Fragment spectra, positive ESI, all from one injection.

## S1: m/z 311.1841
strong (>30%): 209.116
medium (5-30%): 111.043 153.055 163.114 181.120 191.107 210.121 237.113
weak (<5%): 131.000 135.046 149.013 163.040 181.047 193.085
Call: Likely formula C17H26O5 ([M+H]+, ion C17H27O5+). RT = 5.5 min.
Fragment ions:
237.113: C13H17O4+ (C4H10O lost)
209.116: C12H17O3+ (C5H10O2 lost)
191.107: C12H15O2+ (C5H12O3 lost)
163.040: C9H7O3+ (C8H20O2 lost)
153.055: C8H9O3+ (C9H18O2 lost)
111.043: C6H7O2+

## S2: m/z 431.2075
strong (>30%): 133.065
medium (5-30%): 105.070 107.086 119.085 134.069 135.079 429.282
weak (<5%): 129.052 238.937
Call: Likely formula C24H30O7 ([M+H]+, ion C24H31O7+). Likely class: Benzene and substituted derivatives. RT = 5.7 min.
Fragment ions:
135.079: C9H11O+
133.065: C9H9O+
119.085: C9H11+
107.086: C8H11+
105.070: C8H9+

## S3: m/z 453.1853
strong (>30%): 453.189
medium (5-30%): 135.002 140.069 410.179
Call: The ion is C24H30NaO7+. Another ion of the same compound would help confirm this. RT = 5.8 min

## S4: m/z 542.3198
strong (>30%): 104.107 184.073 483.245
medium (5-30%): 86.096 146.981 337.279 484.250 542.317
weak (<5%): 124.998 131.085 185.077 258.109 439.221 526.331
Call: Tentative composition C26H50NNaO7P+. Likely class: Glycerophospholipids. RT = 6.5 min.
Fragment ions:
542.317: C26H50NNaO7P+ (precursor)
483.245: C23H41NaO7P+ (C3H9N lost)
439.221: C21H37NaO6P+ (C5H13NO lost)
146.981: C2H5NaO4P+
104.107: C5H14NO+
86.096: C5H12N+

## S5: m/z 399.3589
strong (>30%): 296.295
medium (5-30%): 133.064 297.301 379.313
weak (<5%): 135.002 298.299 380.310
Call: Likely pendecamaine, CCCCCCCCCCCCCCCC(=O)NCCC[N+](C)(C)CC(=O)[O-] or a close isomer (C23H46N2O3, [M+H]+). Likely class: Carboxylic acids and derivatives. RT = 6.6 min.
Structure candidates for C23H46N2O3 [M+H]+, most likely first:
pendecamaine, CCCCCCCCCCCCCCCC(=O)NCCC[N+](C)(C)CC(=O)[O-] 80%
not listed 20%
Fragment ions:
296.295: C19H38NO+ (C4H9NO2 lost)

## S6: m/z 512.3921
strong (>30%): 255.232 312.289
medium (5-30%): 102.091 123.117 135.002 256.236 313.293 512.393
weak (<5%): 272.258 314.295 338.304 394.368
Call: Tentative composition C29H54NO6+. A better scan would help confirm this. RT = 6.7 min.
Structure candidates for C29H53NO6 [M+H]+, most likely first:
CCCCCCCCCCCCCC(=O)OCCN1C(C)(C)CC(OC(=O)CCC(=O)O)CC1(C)C (in silico) 11%
not listed 89%
Fragment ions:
512.393: C29H54NO6+ (precursor)
338.304: C21H40NO2+ (C8H14O4 lost)
312.289: C19H38NO2+
255.232: C16H31O2+
123.117: C9H15+
102.091: C5H12NO+

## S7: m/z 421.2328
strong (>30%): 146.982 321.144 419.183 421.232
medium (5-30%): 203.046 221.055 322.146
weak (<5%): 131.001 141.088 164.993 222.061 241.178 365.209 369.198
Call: Likely formula C18H39O7P ([M+Na]+, ion C18H39NaO7P+). Likely class: Organic phosphoric acids and derivatives. RT = 6.8 min.
Structure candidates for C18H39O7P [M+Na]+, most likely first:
Tri(butoxyethyl)phosphate, CCCCOCCOP(=O)(OCCOCCCC)OCCOCCCC 16%
not listed 84%
Fragment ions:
421.232: C18H39NaO7P+ (precursor)
321.144: C12H27NaO6P+ (C6H12O lost)
241.178: C12H26NaO3+ (C6H13O4P lost)
221.055: C6H15NaO5P+
146.982: C2H5NaO4P+
141.088: C6H14NaO2+

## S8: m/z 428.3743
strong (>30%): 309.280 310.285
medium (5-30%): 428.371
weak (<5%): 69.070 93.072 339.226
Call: Tentative composition C25H50NO4+. RT = 7.0 min.
Fragment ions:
428.371: C25H50NO4+ (precursor)
309.280: C20H37O2+ (C5H13NO2 lost)

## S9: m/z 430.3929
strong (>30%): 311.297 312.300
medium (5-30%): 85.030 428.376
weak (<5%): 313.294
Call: Tentative composition C25H52NO4+. RT = 7.3 min.
Structure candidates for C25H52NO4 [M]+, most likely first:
bis(2-hydroxyethyl)-methyl-(2-octadecanoyloxyethyl)azanium, CCCCCCCCCCCCCCCCCC(=O)OCC[N+](C)(CCO)CCO 21%
not listed 79%
Fragment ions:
311.297: C20H39O2+ (C5H13NO2 lost)

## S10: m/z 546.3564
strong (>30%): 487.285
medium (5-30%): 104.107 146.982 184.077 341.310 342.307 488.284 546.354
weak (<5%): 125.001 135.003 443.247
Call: Tentatively the lipid LPC 18:0 (C26H54NO7P, [M+Na]+). RT = 7.3 min.
Fragment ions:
546.354: C26H54NNaO7P+ (precursor)
184.077: C12H10NO+
146.982: C2H5NaO4P+
104.107: C5H14NO+

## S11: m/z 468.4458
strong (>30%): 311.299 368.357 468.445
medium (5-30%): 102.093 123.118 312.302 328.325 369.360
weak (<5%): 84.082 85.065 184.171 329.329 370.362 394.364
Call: Tentative composition C29H58NO3+. Some main peaks are unassigned, so the spectrum may be mixed. RT = 7.6 min

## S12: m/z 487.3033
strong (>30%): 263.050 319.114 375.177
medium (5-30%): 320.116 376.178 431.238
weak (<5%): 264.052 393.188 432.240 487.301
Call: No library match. Formula candidates: C27H44NaO6+ 0.10. Losses from the precursor: C4H8 to 431.238. RT = 7.7 min

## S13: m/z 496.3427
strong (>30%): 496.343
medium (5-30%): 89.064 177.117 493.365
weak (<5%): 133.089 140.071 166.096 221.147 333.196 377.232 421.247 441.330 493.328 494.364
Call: Tentative composition C31H46NO4+. The call may need more than this one scan. RT = 8.5 min

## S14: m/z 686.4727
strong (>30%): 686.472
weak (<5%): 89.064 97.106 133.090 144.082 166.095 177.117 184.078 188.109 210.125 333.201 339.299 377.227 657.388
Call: Tentative composition C35H70NNaO8P+. A better scan would help confirm this. RT = 8.9 min

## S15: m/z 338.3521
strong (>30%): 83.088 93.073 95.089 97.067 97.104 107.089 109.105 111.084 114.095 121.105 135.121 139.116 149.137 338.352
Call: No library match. No formula scored well. RT = 9.2 min

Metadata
Source: Homo sapiens
Acquired on: maXis
Treatment: before tooth brushing
Time: time point 7
Material: saliva
Extract: methanol
Study: SEED - Saliva Metabolomics
